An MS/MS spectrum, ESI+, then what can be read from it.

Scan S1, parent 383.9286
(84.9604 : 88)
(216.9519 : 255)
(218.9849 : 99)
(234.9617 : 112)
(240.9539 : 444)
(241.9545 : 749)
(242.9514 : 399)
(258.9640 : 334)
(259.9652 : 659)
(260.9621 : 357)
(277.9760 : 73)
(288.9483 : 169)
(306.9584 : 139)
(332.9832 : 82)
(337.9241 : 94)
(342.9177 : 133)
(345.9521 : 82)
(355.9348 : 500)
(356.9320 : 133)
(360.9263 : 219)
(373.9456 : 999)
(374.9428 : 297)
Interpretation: Reads as inorganic or metal-containing ion. Eluted at 69 s.

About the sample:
Source given for the study: cereal vinegar sediment (food)
Mass spectrometer: Q Exactive HF-X
Run details: method: positive mode, HSS T3, Q Exactive HF-X; material: cereal vinegar sediment; extract: 80% methanol
Data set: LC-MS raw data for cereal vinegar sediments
Keywords: cereal vinegar sediment, LC-MS
Repository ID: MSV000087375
